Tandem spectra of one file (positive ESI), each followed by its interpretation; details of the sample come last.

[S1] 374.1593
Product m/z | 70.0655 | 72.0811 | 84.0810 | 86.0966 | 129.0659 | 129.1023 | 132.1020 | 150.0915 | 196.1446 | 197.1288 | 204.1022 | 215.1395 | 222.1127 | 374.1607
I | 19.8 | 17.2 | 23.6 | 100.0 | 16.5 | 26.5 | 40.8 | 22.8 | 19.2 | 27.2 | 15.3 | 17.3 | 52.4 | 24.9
label | C4H8N+ | C4H10N+ | C5H10N+ | C5H12N+ | - | - | C6H14NO2+ | C9H12NO+ | - | - | C12H14NO2+ | - | C12H16NO3+ | C20H24NO6+ precursor
Annotation: Ion formula probably C20H24NO6+. This ion alone may not settle the call. Estimated probability 0.80. RT 125 s.

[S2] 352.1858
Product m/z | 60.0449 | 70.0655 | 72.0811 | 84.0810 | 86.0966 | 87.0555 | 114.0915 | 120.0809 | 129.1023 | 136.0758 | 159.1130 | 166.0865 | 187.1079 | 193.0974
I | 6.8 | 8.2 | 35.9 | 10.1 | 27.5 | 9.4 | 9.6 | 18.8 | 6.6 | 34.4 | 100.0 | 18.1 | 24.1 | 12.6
label | C2H6NO+ | C4H8N+ | C4H10N+ | C5H10N+ | C5H12N+ | C3H7N2O+ | C6H12NO+ | C8H10N+ | C6H13N2O+ | C8H10NO+ | C7H15N2O2+ | C9H12NO2+ | C8H15N2O3+ | C10H13N2O2+
Annotation: [M+H]+ of C17H25N3O5; a weak lead is Val-Ser-Phe, CC(C)C(N)C(=O)NC(CO)C(=O)NC(Cc1ccccc1)C(=O)O or something close to it. Estimated probability 0.70. RT 125 s.
Chance of each structure for C17H25N3O5 [M+H]+: 0.70 Val-Ser-Phe, CC(C)C(N)C(=O)NC(CO)C(=O)NC(Cc1ccccc1)C(=O)O | 0.04 Ser-Val-Phe, CC(C)C(NC(=O)C(N)CO)C(=O)NC(Cc1ccccc1)C(=O)O | 0.26 something else

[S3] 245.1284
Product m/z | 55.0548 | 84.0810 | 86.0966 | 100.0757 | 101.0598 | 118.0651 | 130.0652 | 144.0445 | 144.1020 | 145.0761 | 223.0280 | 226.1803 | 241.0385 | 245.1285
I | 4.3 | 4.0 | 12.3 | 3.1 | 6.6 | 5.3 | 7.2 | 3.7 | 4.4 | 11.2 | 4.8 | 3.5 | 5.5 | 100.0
label | C4H7+ | C5H10N+ | C5H12N+ | C5H10NO+ | C5H9O2+ | C8H8N+ | C9H8N+ | C9H6NO+ | - | C9H9N2+ | - | - | - | C14H17N2O2+ precursor
Annotation: Likely formula C14H16N2O2 ([M+H]+, ion C14H17N2O2+). Estimated probability 0.83. RT 126 s.

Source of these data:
Sample origin: Homo sapiens
Mass spectrometer: Q Exactive
Sample metadata: extract: ethanol-water (9:1); clinical group: healthy; material: feces; method: C18 positive ESI, Q Exactive
Title: Amerindians UrbanizationGradient
